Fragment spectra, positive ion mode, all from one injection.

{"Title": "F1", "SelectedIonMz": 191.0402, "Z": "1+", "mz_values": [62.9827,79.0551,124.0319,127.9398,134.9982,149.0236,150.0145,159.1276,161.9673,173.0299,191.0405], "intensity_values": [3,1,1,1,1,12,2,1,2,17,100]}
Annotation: Losses from the precursor: H2O to 173.0299. Retention time: 17 s. CE 30.

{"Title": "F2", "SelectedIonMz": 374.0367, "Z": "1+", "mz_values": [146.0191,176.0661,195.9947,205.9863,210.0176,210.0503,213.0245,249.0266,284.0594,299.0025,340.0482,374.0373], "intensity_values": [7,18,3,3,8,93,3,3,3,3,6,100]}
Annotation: Unassigned. Retention time: 17 s. CE 30.

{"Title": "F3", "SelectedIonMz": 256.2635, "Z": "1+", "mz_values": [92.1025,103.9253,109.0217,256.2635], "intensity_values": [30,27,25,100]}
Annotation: Best ion formula, uncertain: C16H34NO+. The spectrum may be mixed. Retention time: 33 s. CE 30.

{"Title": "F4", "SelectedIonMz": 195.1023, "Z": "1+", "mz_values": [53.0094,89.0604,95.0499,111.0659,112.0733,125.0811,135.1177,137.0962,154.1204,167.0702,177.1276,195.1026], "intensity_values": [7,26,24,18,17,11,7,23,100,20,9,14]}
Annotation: Low-mass fragments fit 135.1177 C10H15+, 95.0499 C6H7O+, 89.0604 C4H9O2+. The spectrum may be mixed. Retention time: 37 s. CE 30.

{"Title": "F5", "SelectedIonMz": 359.3159, "mz_values": [69.0343,81.0342,91.0548,105.0337,341.3048], "intensity_values": [6,5,100,7,3], "annotation": ["C4H5O+","C5H5O+","C7H7+","",""]}
Annotation: Best ion formula, uncertain: C21H43O4+. This ion alone may not settle the call. The spectrum may be mixed. Retention time: 48 s. CE 30.

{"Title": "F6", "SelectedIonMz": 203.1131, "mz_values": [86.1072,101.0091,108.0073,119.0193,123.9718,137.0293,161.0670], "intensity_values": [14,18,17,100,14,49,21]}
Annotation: Likely magnesium adduct ion: MgC8H19O4+. The spectrum may be mixed. Retention time: 54 s. CE 30.

{"Title": "F7", "SelectedIonMz": 420.3326, "Z": "1+", "mz_values": [53.8984,171.1382,235.2987,414.8432], "intensity_values": [20,100,27,27], "annotation": ["","C10H19O2+","",""]}
Annotation: [M+NH4]+ of C22H42O6; a weak lead is Triethylene glycol bis(2-ethylhexanoate), CCCCC(CC)C(=O)OCCOCCOCCOC(=O)C(CC)CCCC or something close to it. Retention time: 61 s. CE 30.
Chance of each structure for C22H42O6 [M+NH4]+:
28% Triethylene glycol bis(2-ethylhexanoate), CCCCC(CC)C(=O)OCCOCCOCCOC(=O)C(CC)CCCC
72% not listed

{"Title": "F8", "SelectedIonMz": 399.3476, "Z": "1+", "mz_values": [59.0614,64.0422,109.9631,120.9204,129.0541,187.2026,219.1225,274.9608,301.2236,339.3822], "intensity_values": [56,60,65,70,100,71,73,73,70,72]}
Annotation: Best ion formula, uncertain: C24H47O4+. A better scan would help confirm this. Some main peaks are unassigned, so the spectrum may be mixed. The spectrum may be mixed. Retention time: 62 s. CE 30.

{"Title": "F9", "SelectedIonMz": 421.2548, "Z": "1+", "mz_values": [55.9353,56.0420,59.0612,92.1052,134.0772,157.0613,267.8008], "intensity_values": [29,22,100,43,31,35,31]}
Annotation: Low-mass fragments fit 157.0613 C6H9N2O3+, 59.0612 C2H7N2+. Retention time: 81 s. CE 30.

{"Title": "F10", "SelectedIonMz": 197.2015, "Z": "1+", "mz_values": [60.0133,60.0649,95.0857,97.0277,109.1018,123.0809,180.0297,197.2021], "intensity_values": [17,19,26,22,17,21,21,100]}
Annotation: Best ion formula, uncertain: C12H25N2+. The spectrum may be mixed. Retention time: 85 s. CE 30.

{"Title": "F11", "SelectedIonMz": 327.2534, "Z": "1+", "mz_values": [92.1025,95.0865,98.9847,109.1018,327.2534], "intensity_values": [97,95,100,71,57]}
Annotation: Best ion formula, uncertain: C19H35O4+. May be an in-source fragment. The spectrum may be mixed. Retention time: 90 s. CE 30.

{"Title": "F12", "SelectedIonMz": 279.1595, "Z": "1+", "mz_values": [57.0709,98.9756,149.0235], "intensity_values": [25,4,100], "annotation": ["C4H9+","","C8H5O3+"]}
Annotation: [M+H]+ of C16H22O4; best candidate, uncertain: MEHP, CCCCC(CC)COC(=O)c1ccccc1C(=O)O. Likely class: Benzene and substituted derivatives. Retention time: 91 s. CE 30.
Chance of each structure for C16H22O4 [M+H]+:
53% MEHP, CCCCC(CC)COC(=O)c1ccccc1C(=O)O
8% Dibutyl phthalate, CCCCOC(=O)c1ccccc1C(=O)OCCCC
6% Octyl hydrogen phthalate, CCCCCCCCOC(=O)c1ccccc1C(=O)O
4% Diisobutyl phthalate, CC(C)COC(=O)c1ccccc1C(=O)OCC(C)C
29% not listed

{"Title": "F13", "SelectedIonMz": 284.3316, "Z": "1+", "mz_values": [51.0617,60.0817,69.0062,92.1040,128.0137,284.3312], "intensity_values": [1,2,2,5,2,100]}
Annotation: Best ion formula, uncertain: C19H42N+. Retention time: 91 s. CE 30.

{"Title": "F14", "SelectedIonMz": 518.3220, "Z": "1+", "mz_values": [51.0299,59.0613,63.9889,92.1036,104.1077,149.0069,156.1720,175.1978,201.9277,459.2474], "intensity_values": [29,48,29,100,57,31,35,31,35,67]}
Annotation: Best ion formula, uncertain: C24H50NNaO7P+. Some main peaks are unassigned, so the spectrum may be mixed. Retention time: 91 s. CE 30.

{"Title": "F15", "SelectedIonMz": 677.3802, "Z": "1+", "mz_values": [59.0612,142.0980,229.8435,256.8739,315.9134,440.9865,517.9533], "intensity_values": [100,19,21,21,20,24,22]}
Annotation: Low-mass fragments fit 142.0980 C6H12N3O+, 59.0612 C2H7N2+. Retention time: 96 s. CE 30.

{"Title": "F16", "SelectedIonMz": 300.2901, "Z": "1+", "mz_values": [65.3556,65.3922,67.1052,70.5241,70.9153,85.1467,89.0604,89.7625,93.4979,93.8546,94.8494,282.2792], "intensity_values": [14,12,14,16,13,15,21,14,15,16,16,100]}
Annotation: Composition C18H38NO2+; not identified further. Some main peaks are unassigned, so the spectrum may be mixed. Retention time: 98 s. CE 30.

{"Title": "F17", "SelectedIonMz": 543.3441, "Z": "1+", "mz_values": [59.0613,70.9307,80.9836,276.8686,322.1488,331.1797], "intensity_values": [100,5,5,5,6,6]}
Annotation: Ranked ion formulas (unconfirmed): C32H43N6O2+, score 0.10. Low-mass fragments fit 59.0613 C2H7N2+. Retention time: 105 s. CE 30.

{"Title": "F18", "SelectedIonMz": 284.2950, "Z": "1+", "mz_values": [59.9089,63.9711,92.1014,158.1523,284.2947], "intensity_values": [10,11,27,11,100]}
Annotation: Best ion formula, uncertain: C18H38NO+. The spectrum may be mixed. Retention time: 127 s. CE 30.

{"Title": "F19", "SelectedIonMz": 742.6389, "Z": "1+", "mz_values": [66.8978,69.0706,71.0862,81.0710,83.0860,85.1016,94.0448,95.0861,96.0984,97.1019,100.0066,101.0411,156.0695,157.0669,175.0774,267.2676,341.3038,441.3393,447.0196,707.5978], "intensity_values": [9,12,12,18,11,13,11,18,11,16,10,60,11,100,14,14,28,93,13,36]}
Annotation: Low-mass fragments fit 97.1019 C7H13+, 95.0861 C7H11+, 85.1016 C6H13+, 83.0860 C6H11+, 81.0710 C6H9+, 71.0862 C5H11+, 69.0706 C5H9+. Retention time: 131 s. CE 30.

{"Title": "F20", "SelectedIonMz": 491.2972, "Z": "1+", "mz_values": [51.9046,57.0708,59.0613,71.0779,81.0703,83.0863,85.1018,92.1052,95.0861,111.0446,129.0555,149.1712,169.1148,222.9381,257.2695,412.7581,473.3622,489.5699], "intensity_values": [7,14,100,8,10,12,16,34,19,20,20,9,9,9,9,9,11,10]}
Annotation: Low-mass fragments fit 129.0555 C6H9O3+, 111.0446 C6H7O2+, 95.0861 C7H11+, 85.1018 C6H13+, 83.0863 C6H11+, 81.0703 C6H9+, 59.0613 C2H7N2+, 57.0708 C4H9+. Retention time: 136 s. CE 30.

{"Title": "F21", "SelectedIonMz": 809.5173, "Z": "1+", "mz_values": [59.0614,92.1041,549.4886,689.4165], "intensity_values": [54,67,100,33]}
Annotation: Likely formula C41H77O13P ([M+H]+, ion C41H78O13P+). Retention time: 144 s. CE 30.

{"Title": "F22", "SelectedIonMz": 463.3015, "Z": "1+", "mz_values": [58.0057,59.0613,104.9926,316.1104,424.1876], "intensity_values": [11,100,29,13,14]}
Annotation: Ranked ion formulas (unconfirmed): C22H43N2O8+, score 0.08. Low-mass fragments fit 59.0613 C2H7N2+. Retention time: 144 s. CE 30.

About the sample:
Organism: Homo sapiens
MS platform: Thermo Q Exactive Orbitrap
This injection: material: melanoma cells; extract: methanol; method: positive ion mode, C18 reversed phase; strain: A375; chromatography: Reversed phase; Phenomenex Kinetex C18 (30 x 2.1mm,1.7 um)
Study: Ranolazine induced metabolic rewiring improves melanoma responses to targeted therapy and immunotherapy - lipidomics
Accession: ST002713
